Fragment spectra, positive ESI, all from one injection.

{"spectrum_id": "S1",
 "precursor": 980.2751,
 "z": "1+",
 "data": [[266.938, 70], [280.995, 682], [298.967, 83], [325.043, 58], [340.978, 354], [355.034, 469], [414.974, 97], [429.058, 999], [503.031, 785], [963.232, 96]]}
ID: Likely siloxane background ion. A better scan would help confirm this. RT 24.7 min.

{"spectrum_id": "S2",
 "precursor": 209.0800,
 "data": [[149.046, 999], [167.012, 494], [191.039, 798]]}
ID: Best ion formula, uncertain: C11H13O4+. A better scan would help confirm this. Some main peaks are unassigned, so the spectrum may be mixed. RT 24.7 min.

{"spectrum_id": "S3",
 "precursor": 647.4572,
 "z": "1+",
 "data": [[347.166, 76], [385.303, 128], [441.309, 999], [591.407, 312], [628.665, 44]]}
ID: Ion formula C42H64O3P+; adduct and structure open. A better scan would help confirm this. RT 24.8 min.

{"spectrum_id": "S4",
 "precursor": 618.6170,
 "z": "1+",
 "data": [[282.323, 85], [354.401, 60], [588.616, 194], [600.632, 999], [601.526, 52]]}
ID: Best ion formula, uncertain: C41H80NO2+. A better scan would help confirm this. Some main peaks are unassigned, so the spectrum may be mixed. RT 24.8 min.

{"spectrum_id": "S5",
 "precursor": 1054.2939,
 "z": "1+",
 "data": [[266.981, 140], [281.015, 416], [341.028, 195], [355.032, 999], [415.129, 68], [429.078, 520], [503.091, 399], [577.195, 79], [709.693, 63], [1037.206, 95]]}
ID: Likely siloxane background ion. A better scan would help confirm this. RT 25.1 min.

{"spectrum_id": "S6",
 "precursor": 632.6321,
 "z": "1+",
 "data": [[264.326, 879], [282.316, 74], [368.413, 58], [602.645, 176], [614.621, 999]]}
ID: Best ion formula, uncertain: C42H82NO2+. Some main peaks are unassigned, so the spectrum may be mixed. RT 25.2 min.

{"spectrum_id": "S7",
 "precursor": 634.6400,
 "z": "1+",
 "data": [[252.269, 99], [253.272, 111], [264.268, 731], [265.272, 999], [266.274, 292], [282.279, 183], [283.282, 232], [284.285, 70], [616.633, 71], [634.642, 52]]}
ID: Best ion formula, uncertain: C42H82NO2+. The selected precursor is its M+2 isotope peak. RT 25.2 min.

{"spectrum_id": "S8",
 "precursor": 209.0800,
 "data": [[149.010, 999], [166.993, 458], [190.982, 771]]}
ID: Ion formula C11H13O4+; adduct and structure open. A better scan would help confirm this. Some main peaks are unassigned, so the spectrum may be mixed. RT 25.3 min.

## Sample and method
Organism or sample type: Homo sapiens
Mass spectrometer: LTQ Velos ETD
Clinical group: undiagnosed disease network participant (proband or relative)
Method: LC-MS/MS lipidomics, positive mode
Material: blood plasma
Dataset: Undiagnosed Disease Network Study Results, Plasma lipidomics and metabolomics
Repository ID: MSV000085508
